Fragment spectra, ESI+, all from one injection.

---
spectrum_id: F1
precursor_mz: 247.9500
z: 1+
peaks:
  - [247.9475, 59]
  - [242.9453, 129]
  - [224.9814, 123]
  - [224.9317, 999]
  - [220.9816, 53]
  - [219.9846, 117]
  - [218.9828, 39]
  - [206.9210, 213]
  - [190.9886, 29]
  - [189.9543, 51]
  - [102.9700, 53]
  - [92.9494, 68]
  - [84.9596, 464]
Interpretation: Likely inorganic or metal-containing ion. (p = 0.80). Observed at 33 s.

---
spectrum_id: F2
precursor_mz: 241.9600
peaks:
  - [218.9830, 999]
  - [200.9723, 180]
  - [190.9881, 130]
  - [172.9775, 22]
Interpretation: Likely inorganic or metal-containing ion. (p = 0.80). Observed at 34 s.

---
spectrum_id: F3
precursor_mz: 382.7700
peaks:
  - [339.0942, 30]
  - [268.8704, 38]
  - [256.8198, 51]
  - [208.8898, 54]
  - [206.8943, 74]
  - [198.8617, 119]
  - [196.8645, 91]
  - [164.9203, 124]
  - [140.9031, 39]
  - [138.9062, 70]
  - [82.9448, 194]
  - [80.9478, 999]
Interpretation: Likely inorganic or metal-containing ion. (p = 0.80). Observed at 38 s.

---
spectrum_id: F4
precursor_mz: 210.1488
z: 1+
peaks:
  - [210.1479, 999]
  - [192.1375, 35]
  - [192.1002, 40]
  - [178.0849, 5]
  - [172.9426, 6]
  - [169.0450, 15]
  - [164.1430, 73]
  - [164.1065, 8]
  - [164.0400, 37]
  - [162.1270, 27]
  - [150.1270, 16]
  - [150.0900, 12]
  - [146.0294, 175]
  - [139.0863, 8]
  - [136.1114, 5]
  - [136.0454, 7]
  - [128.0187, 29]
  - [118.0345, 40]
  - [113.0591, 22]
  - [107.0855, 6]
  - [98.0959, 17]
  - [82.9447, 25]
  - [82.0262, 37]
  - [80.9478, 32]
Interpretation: Likely formula C12H19NO2 ([M+H]+, ion C12H20NO2+). Observed at 43 s.

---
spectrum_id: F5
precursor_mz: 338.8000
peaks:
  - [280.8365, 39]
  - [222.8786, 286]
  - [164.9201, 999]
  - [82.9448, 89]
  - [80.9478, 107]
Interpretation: Likely inorganic or metal-containing ion. (p = 0.80). Observed at 45 s.

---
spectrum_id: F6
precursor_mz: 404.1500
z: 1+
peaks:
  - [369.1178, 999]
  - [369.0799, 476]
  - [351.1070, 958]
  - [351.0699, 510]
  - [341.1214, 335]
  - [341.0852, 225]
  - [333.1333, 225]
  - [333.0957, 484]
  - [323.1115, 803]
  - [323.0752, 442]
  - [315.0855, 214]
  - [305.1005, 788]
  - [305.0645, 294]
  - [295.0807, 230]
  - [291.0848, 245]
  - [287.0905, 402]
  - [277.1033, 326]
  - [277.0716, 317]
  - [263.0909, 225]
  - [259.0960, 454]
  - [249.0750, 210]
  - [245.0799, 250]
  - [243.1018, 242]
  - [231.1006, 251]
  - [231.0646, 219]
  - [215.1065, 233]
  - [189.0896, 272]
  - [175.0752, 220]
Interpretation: Likely metal adduct ion. (p = 0.74). Observed at 127 s.

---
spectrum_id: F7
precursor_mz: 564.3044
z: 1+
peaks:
  - [505.2317, 439, "C25H39NaO7P+"]
  - [324.2195, 183]
  - [306.2100, 264]
  - [171.1164, 136, "C13H15+"]
  - [162.0754, 339, "C6H12NO4+"]
  - [161.0952, 132, "C11H13O+"]
  - [159.1166, 164, "C12H15+"]
  - [157.1011, 179, "C12H13+"]
  - [147.0801, 135, "C10H11O+"]
  - [146.9815, 212, "C2H5NaO4P+"]
  - [145.1008, 158]
  - [135.0801, 175, "C9H11O+"]
  - [133.1008, 172]
  - [131.0849, 134, "C10H11+"]
  - [124.0062, 89]
  - [123.0802, 86, "C8H11O+"]
  - [121.1008, 145]
  - [119.0854, 236, "C9H11+"]
  - [111.0802, 134, "C7H11O+"]
  - [109.0646, 222, "C7H9O+"]
  - [107.0850, 127, "C8H11+"]
  - [105.0695, 167, "C8H9+"]
  - [104.1066, 999, "C5H14NO+"]
  - [95.0853, 235, "C7H11+"]
  - [93.0696, 175, "C7H9+"]
  - [91.0539, 135, "C7H7+"]
  - [85.0647, 89, "C5H9O+"]
  - [81.0698, 216, "C6H9+"]
Interpretation: Likely formula C28H48NO7P ([M+Na]+, ion C28H48NNaO7P+). This ion alone may not settle the call. (p = 0.78). Observed at 586 s.

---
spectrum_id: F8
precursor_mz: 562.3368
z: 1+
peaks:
  - [527.2991, 325, "C31H43O7+"]
  - [471.2370, 35]
  - [447.3459, 26]
  - [367.2110, 67, "C20H31O6+"]
  - [313.1426, 25]
  - [293.1736, 383, "C17H25O4+"]
  - [265.1790, 33]
  - [237.1115, 964, "C13H17O4+"]
  - [235.1315, 68, "C14H19O3+"]
  - [233.1530, 98, "C15H21O2+"]
  - [219.1012, 32]
  - [217.1220, 999, "C14H17O2+"]
  - [209.1167, 490, "C12H17O3+"]
  - [191.1055, 54, "C12H15O2+"]
  - [181.0490, 89, "C9H9O4+"]
  - [153.0541, 34]
  - [149.0957, 31]
  - [145.1009, 39]
  - [133.1008, 29]
  - [131.0850, 34]
  - [121.1008, 33]
  - [109.1009, 30]
  - [107.0852, 39]
  - [107.0490, 25]
  - [95.0852, 35]
  - [93.0697, 29]
  - [81.0698, 37]
  - [79.0542, 27]
Interpretation: Likely formula C31H44O8 ([M+NH4]+, ion C31H48NO8+). (p = 0.79). Observed at 644 s.

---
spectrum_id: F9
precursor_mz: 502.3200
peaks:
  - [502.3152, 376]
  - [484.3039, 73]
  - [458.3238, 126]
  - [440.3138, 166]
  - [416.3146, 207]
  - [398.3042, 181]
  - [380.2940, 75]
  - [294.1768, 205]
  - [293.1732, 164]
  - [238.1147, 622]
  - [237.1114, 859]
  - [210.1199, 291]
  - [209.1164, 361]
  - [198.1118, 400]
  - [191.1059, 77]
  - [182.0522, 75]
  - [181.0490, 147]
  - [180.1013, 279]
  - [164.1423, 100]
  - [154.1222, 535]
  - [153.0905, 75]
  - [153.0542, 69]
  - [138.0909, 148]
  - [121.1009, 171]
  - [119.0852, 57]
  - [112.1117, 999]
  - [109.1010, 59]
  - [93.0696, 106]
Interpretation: Fragments with one fitting formula: 154.1222 C9H16NO+, 153.0542 C8H9O3+, 138.0909 C8H12NO+, 119.0852 C9H11+, 112.1117 C7H14N+, 109.1010 C8H13+, 93.0696 C7H9+. Observed at 657 s.

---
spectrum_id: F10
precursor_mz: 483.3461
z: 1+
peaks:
  - [447.3458, 46]
  - [353.2105, 35]
  - [315.1580, 75, "C19H23O4+"]
  - [297.1474, 218, "C19H21O3+"]
  - [284.1790, 52]
  - [283.1750, 67]
  - [259.0956, 411, "C15H15O4+"]
  - [255.1366, 68, "C17H19O2+"]
  - [241.0853, 999, "C15H13O3+"]
  - [228.2027, 41]
  - [213.0904, 67, "C14H13O2+"]
  - [199.0748, 389, "C13H11O2+"]
  - [171.1166, 36]
  - [159.1165, 38]
  - [134.0890, 38]
  - [133.1008, 40]
  - [133.0855, 100]
  - [123.0802, 35]
  - [121.1009, 48]
  - [119.0852, 45, "C9H11+"]
  - [109.1009, 52, "C8H13+"]
  - [107.0853, 60, "C8H11+"]
  - [105.0697, 38]
  - [95.0854, 58, "C7H11+"]
  - [90.0628, 38]
  - [89.0595, 194]
  - [85.1010, 41, "C6H13+"]
  - [81.0699, 47, "C6H9+"]
Interpretation: Ion formula probably C31H47O4+. (p = 0.90). Observed at 661 s.

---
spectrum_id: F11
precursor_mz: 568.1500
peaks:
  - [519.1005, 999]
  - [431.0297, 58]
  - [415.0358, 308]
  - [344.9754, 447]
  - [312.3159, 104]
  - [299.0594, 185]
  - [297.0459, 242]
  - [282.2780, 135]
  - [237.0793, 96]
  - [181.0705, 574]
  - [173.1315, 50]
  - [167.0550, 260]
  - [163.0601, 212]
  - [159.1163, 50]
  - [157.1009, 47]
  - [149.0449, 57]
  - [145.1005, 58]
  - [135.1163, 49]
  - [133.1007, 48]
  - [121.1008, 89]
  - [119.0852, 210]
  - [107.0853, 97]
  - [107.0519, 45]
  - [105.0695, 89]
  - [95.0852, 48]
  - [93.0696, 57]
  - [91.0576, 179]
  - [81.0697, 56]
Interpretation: Fragments with one fitting formula: 173.1315 C13H17+, 163.0601 C6H11O5+, 149.0449 C6H5N4O+, 119.0852 C9H11+, 107.0853 C8H11+, 105.0695 C8H9+, 93.0696 C7H9+, 81.0697 C6H9+. Observed at 748 s.
